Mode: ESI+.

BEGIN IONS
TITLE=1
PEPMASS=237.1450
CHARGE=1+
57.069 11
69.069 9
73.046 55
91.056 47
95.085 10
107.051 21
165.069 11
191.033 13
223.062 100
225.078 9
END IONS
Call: Likely siloxane background ion. (p = 0.95). RT = 12.8 min

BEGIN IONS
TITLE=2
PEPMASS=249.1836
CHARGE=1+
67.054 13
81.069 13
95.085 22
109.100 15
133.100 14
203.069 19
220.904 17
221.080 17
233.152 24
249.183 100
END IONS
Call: Ion formula probably C16H25O2+. (p = 0.84). RT = 12.8 min.
Peak formulas, by exact mass: m/z 249.183 C16H25O2+ (precursor); m/z 233.152 C15H21O2+ (CH4 lost); m/z 133.100 C10H13+; m/z 109.100 C8H13+; m/z 95.085 C7H11+; m/z 81.069 C6H9+; m/z 67.054 C5H7+

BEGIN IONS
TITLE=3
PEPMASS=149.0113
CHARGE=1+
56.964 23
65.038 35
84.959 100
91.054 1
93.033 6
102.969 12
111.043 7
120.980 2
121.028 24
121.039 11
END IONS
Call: Likely calcium adduct ion: CaC3H9O4+. A better scan would help confirm this. (p = 0.94). RT = 12.8 min

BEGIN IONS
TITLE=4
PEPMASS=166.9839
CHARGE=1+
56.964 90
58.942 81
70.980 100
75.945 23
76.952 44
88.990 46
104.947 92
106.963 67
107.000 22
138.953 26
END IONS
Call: Likely inorganic or metal-containing ion. (p = 0.80). RT = 12.8 min

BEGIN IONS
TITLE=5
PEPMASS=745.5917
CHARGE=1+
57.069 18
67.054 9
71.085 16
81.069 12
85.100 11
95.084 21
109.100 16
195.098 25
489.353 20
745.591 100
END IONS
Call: Ion formula probably C44H82NaO7+. RT = 12.8 min.
Peak formulas, by exact mass: m/z 745.591 C44H82NaO7+ (precursor); m/z 489.353 C28H50NaO5+; m/z 195.098 C9H16NaO3+; m/z 109.100 C8H13+; m/z 95.084 C7H11+; m/z 85.100 C6H13+; m/z 81.069 C6H9+; m/z 71.085 C5H11+; m/z 67.054 C5H7+; m/z 57.069 C4H9+

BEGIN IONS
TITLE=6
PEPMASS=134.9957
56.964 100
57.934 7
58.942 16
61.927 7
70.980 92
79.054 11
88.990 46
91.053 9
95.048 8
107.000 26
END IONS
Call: Likely calcium adduct ion: CaC2H7O4+. (p = 0.93). RT = 12.9 min

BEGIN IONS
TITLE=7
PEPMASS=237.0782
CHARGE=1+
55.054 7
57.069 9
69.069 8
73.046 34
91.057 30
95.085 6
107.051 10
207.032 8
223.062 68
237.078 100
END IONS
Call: Likely siloxane background ion. (p = 0.95). RT = 12.9 min

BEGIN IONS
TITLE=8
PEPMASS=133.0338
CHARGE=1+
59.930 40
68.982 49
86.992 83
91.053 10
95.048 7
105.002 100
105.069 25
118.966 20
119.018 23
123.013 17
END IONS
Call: Likely magnesium adduct ion: MgC3H9O4+. (p = 0.97). RT = 12.8 min

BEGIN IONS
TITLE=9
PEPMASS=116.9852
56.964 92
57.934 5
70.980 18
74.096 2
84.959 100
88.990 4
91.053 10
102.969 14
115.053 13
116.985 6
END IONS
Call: Likely inorganic or metal-containing ion. (p = 0.80). RT = 12.8 min

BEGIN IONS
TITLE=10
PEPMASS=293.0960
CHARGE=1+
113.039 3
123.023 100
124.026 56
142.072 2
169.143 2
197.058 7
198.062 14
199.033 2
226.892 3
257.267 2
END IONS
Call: C19H14FO2+; most likely C19H13FO2 as [M+H]+. No structure assigned. Likely class: Benzene and substituted derivatives. A better scan would help confirm this. (p = 0.91). RT = 12.9 min.
Peak formulas, by exact mass: m/z 197.058 C13H9O2+ (C6H5F lost)
Structure candidates for C19H13FO2 [M+H]+, most likely first: (2-fluorophenyl)-(4-phenoxyphenyl)methanone, O=C(c1ccc(Oc2ccccc2)cc1)c1ccccc1F: 12%; (4-fluorophenyl)-(4-phenoxyphenyl)methanone, O=C(c1ccc(F)cc1)c1ccc(Oc2ccccc2)cc1: 4%; something else: 84%

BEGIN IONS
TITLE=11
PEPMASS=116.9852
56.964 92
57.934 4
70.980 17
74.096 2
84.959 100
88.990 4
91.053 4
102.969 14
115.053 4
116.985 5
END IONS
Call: Likely inorganic or metal-containing ion. (p = 0.80). RT = 12.9 min

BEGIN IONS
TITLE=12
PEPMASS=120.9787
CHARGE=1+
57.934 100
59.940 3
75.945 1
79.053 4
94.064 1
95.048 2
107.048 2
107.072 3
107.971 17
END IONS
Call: Likely inorganic or metal-containing ion. (p = 0.80). RT = 12.8 min

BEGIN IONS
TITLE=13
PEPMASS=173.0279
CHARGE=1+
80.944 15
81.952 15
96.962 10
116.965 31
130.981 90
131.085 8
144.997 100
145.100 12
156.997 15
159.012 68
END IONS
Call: Likely inorganic or metal-containing ion. A better scan would help confirm this. (p = 0.78). RT = 12.9 min

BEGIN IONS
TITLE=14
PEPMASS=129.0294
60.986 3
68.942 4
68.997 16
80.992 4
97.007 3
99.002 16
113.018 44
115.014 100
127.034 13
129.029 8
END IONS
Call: Likely magnesium adduct ion: MgC6H5N2+. (p = 0.94). RT = 12.8 min

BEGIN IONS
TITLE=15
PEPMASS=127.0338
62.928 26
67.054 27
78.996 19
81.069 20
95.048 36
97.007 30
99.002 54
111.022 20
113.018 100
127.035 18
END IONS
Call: Neutral losses: C2H4 to 99.002. By mass alone: 67.054 C5H7+. RT = 12.8 min

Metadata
MS platform: Orbitrap Fusion Lumos
Study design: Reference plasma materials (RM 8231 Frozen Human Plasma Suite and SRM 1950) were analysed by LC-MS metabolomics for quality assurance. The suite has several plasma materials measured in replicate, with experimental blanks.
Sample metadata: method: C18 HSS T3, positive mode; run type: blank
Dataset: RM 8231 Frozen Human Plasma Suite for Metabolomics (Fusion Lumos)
